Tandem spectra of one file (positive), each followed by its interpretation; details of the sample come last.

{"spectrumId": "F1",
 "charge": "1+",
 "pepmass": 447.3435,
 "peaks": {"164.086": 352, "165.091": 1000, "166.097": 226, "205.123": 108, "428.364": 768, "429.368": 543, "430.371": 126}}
C28H47O4+; most likely C28H46O4 as [M+H]+. No structure assigned. Much of the strong signal is not assigned to this ion. Retention 365 s.

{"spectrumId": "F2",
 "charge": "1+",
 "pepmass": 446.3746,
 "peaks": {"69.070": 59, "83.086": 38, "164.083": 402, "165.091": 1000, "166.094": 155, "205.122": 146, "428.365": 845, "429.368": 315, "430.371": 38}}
Mass differences fit H2O to 428.365. Tentative formulas, best first: C27H48N3O2+, score 0.70; C25H53NO3P+, score 0.10. If right, neutral C27H47N3O2, [M+H]+. Under C27H48N3O2+: fragment formulas: 428.365 C27H46N3O+, 205.122 C13H17O2+, 165.091 C10H13O2+, 69.070 C5H9+. Retention 360 s.

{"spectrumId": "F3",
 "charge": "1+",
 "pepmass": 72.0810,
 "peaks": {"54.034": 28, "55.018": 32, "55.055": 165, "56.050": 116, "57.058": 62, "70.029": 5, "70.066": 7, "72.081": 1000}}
C4H10N+; most likely C4H9N as [M+H]+. No structure assigned. Estimated probability 0.91. Retention 366 s.
Chance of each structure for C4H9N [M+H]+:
  Pyrrolidine, C1CCNC1 (0.26)
  3-Buten-1-amine, C=CCCN (0.08)
  cyclopropyl(methanidyl)azanium, [CH2-][NH2+]C1CC1 (0.03)
  not listed (0.63)
Peak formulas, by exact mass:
  72.081 C4H10N+ (precursor)
  56.050 C3H6N+ loss of CH4
  55.055 C4H7+ loss of NH3

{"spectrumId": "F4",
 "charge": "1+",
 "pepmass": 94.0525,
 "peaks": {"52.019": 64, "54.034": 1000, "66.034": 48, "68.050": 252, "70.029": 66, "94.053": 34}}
Fragments with one fitting formula: 54.034 C3H4N+, 52.019 C3H2N+. Retention 369 s.

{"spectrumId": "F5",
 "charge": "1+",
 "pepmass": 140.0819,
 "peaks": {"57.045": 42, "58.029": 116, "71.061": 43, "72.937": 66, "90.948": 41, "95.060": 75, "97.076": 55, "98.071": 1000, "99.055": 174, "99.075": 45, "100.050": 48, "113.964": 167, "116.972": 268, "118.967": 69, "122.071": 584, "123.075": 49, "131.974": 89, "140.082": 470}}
C6H10N3O+; most likely C6H9N3O as [M+H]+. No structure assigned. Estimated probability 0.85. Retention 364 s.
Peak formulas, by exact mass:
  140.082 C6H10N3O+ (precursor)
  122.071 C6H8N3+ loss of H2O
  100.050 C3H6N3O+ loss of C3H4
  99.055 C4H7N2O+ loss of C2H3N
  98.071 C4H8N3+ loss of C2H2O
  97.076 C5H9N2+ loss of HNCO
  95.060 C5H7N2+ loss of CH3NO
  71.061 C3H7N2+ loss of C3H3NO
  58.029 C2H4NO+ loss of C4H6N2
  57.045 C2H5N2+ loss of C4H5NO

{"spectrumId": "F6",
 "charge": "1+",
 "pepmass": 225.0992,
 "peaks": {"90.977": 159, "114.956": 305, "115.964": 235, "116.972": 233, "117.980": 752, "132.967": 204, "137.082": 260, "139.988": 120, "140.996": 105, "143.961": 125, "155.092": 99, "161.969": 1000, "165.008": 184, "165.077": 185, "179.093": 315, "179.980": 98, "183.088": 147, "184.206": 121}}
Ion formula probably C9H13N4O3+. A better scan would help confirm this. Much of the strong signal is not assigned to this ion. Retention 363 s.

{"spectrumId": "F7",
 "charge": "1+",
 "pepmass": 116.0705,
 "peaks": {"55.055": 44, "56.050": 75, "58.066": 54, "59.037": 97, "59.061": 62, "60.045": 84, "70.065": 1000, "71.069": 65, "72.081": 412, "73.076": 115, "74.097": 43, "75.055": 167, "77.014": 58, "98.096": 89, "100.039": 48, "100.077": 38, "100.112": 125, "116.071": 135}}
[M+H]+ of C5H9NO2, probably Proline, O=C(O)C1CCCN1. Estimated probability 0.71. Retention 353 s.
Chance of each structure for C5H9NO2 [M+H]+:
  Proline, O=C(O)C1CCCN1 (0.71)
  2-(prop-1-enylamino)acetic acid, CC=CNCC(=O)O (0.05)
  not listed (0.24)
Peak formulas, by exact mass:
  116.071 C5H10NO2+ (precursor)
  100.039 C4H6NO2+ loss of CH4
  72.081 C4H10N+ loss of CO2
  70.065 C4H8N+ pyrrolinium (proline/pyrrolidine immonium)
  60.045 C2H6NO+ loss of C3H4O
  58.066 C3H8N+ loss of C2H2O2
  56.050 C3H6N+ loss of C2H4O2
  55.055 C4H7+ loss of CH3NO2

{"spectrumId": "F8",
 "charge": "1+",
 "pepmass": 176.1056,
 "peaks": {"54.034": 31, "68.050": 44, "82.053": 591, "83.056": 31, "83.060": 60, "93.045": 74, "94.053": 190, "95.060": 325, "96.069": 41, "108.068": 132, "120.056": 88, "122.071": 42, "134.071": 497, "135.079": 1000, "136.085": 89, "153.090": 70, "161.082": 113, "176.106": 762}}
Ion formula probably C11H14NO+. This spectrum alone may not be enough to confirm it. Estimated probability 0.54. Retention 369 s.
Peak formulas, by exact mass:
  176.106 C11H14NO+ (precursor)
  135.079 C9H11O+ loss of C2H3N
  134.071 C9H10O+•
  68.050 C4H6N+

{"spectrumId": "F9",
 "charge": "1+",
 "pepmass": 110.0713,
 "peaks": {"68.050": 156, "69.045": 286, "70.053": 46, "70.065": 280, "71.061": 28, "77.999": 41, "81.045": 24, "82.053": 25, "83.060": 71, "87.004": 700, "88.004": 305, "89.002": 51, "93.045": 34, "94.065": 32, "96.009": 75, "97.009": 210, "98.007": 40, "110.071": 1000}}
The ion is C5H8N3+. A better scan would help confirm this. Retention 364 s.

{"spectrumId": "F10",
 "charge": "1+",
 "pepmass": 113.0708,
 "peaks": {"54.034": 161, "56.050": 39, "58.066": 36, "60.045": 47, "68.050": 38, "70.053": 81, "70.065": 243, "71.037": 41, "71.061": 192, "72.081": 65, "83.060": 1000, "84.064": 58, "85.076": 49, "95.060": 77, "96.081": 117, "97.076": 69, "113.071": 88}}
C5H9N2O+; most likely C5H8N2O as [M+H]+. No structure assigned. Estimated probability 0.78. Retention 351 s.
Peak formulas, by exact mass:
  113.071 C5H9N2O+ (precursor)
  95.060 C5H7N2+ loss of H2O
  85.076 C4H9N2+ loss of CO
  83.060 C4H7N2+ loss of CH2O
  71.061 C3H7N2+ loss of C2H2O
  70.065 C4H8N+ loss of HNCO
  60.045 C2H6NO+ loss of C3H3N
  54.034 C3H4N+ loss of C2H5NO

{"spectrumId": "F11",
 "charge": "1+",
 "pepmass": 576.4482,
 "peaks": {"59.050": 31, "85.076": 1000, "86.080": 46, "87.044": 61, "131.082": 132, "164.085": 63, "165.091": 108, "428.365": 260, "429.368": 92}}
Fragments with one fitting formula: 87.044 C4H7O2+, 85.076 C4H9N2+. Retention 359 s.

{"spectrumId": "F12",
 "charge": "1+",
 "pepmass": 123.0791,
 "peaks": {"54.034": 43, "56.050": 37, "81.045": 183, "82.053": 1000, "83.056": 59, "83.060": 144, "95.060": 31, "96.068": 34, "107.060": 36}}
Fragments with one fitting formula: 83.060 C4H7N2+, 81.045 C4H5N2+. Retention 366 s.

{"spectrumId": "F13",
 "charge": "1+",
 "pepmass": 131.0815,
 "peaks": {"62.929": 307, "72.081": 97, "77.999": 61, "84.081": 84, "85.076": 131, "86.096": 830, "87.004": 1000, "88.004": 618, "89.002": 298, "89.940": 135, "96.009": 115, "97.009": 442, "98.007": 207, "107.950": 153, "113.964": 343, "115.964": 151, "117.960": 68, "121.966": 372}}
The ion is C5H11N2O2+. A better scan would help confirm this. Much of the strong signal is not assigned to this ion. Retention 362 s.

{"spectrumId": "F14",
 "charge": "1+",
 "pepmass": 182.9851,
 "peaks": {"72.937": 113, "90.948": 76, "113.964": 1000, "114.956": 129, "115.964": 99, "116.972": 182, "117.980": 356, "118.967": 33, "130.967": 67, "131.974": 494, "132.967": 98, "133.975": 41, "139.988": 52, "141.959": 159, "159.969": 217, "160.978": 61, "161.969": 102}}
Reads as inorganic or metal-containing ion. Estimated probability 0.80. Retention 367 s.

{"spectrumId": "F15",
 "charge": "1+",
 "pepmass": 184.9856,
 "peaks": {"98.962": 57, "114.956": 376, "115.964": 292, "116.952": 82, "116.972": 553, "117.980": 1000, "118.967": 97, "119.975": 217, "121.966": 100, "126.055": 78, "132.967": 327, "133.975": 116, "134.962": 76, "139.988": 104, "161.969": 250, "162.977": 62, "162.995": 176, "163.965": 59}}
Reads as inorganic or metal-containing ion. Estimated probability 0.80. Retention 367 s.

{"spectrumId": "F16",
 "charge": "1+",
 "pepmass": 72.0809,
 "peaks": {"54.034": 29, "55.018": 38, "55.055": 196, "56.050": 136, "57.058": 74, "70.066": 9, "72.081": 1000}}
C4H10N+; most likely C4H9N as [M+H]+. No structure assigned. Estimated probability 0.91. Retention 356 s.
Chance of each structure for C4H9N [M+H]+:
  Pyrrolidine, C1CCNC1 (0.26)
  3-Buten-1-amine, C=CCCN (0.08)
  cyclopropyl(methanidyl)azanium, [CH2-][NH2+]C1CC1 (0.03)
  not listed (0.63)
Peak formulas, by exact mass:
  72.081 C4H10N+ (precursor)
  56.050 C3H6N+ loss of CH4
  55.055 C4H7+ loss of NH3

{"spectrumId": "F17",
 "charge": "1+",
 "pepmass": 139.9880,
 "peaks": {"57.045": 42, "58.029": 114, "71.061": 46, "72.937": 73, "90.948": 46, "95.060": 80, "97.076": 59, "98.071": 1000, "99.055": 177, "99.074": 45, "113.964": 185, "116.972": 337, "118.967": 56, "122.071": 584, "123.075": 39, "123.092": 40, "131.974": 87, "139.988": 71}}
Unassigned. Retention 371 s.

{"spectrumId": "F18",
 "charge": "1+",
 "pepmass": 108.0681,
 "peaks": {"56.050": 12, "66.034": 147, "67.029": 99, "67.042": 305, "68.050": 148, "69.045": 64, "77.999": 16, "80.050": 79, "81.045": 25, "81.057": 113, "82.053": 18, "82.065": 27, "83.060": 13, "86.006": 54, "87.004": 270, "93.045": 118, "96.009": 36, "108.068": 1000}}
Mass differences fit HCN to 81.057. Fragments with one fitting formula: 93.045 C5H5N2+, 81.045 C4H5N2+, 80.050 C5H6N+, 69.045 C3H5N2+, 68.050 C4H6N+, 67.029 C3H3N2+, 66.034 C4H4N+. Retention 353 s.

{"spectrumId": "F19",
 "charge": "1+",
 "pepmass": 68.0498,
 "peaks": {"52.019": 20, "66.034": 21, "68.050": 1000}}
C4H6N+; most likely C4H5N as [M+H]+. No structure assigned. Retention 358 s.

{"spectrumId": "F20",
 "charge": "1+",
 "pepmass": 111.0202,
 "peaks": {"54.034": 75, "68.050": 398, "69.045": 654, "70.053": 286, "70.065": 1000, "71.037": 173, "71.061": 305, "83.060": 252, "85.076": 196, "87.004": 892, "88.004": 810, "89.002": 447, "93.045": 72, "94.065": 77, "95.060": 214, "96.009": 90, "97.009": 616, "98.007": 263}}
Unassigned. Retention 371 s.

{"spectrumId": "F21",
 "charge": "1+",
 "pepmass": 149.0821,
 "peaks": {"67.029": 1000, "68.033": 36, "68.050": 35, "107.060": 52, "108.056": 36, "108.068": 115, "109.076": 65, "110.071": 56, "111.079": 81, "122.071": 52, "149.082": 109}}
C7H9N4+; most likely C7H8N4 as [M+H]+. No structure assigned. Estimated probability 0.80. Retention 356 s.
Chance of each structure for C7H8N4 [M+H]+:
  (2,6-dimethylpyrimidin-4-yl)cyanamide, Cc1cc(NC#N)nc(C)n1 (0.40)
  (4,6-Dimethylpyrimidin-2-yl)cyanamide, Cc1cc(C)nc(NC#N)n1 (0.14)
  5,7-dimethyl-[1,2,4]triazolo[1,5-a]pyrimidine, Cc1cc(C)n2ncnc2n1 (0.10)
  not listed (0.36)
Peak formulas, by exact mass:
  149.082 C7H9N4+ (precursor)
  122.071 C6H8N3+ loss of HCN
  110.071 C5H8N3+ loss of C2HN
  109.076 C6H9N2+ loss of CN2
  108.068 C6H8N2+•
  107.060 C6H7N2+ loss of CH2N2
  67.029 C3H3N2+ loss of C4H6N2

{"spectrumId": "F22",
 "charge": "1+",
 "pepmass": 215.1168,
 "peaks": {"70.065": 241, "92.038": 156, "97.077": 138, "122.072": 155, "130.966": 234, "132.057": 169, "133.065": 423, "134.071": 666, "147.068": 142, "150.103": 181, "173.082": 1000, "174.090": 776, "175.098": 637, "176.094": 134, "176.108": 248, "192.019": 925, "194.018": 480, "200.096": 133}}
Fragments with one fitting formula: 97.077 C5H9N2+, 70.065 C4H8N+. Retention 360 s.

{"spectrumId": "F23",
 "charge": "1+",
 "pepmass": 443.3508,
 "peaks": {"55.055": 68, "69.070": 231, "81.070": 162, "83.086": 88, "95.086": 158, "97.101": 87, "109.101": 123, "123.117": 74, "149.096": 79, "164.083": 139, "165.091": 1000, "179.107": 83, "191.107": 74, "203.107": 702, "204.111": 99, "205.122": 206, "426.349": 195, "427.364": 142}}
Ion formula probably C29H47O3+. Estimated probability 0.71. Retention 355 s.
Chance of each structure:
  CC(=CCCC(C)(O)C=Cc1c(C)c(O)c(C)c(C)c1O)CCC=C(C)CCCC(C)C as [M+H]+ (0.12)
  Cc1c(C)c2c(c(C)c1O)C=CC(C)(CCCC(C)CCCC(C)CCC1OC1(C)C)O2 as [M+H]+ (in silico) (0.06)
  13'-carboxy-alpha-tocopherol, Cc1c(C)c2c(c(C)c1O)CCC(C)(CCCC(C)CCCC(C)CCCC(C)C(=O)O)O2 as [M+H-H2O]+ (0.05)
  not listed (0.77)
Peak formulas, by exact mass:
  426.349 C29H46O2+•
  205.122 C13H17O2+
  203.107 C13H15O2+
  191.107 C12H15O2+
  179.107 C11H15O2+
  165.091 C10H13O2+
  164.083 C10H12O2+•
  149.096 C10H13O+
  123.117 C9H15+
  109.101 C8H13+
  97.101 C7H13+
  95.086 C7H11+
  83.086 C6H11+
  81.070 C6H9+
  69.070 C5H9+
  55.055 C4H7+

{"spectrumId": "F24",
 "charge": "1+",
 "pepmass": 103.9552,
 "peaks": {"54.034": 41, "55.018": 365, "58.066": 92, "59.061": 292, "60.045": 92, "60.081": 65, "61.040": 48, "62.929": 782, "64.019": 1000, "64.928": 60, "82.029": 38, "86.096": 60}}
No annotation. Retention 373 s.

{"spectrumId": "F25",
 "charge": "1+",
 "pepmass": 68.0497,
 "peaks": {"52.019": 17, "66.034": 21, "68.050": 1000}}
C4H6N+; most likely C4H5N as [M+H]+. No structure assigned. Retention 368 s.

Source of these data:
Organism: Mus musculus
Acquired on: Q-Exactive
Preparation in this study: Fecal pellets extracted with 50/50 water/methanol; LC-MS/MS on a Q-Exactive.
Setting: In chamber
Latitude and longitude as deposited: 32.84 N, 117.26 W
Material: feces
Extract: 50/50 water/methanol
Treatment: intermittent hypoxia (IHH)
Genotype: LDLR knockout
Time: collection 6
Dose: 4 weeks
Medium: high-fat diet
Cage: 9
Project: Mouse Fecal Metabolites
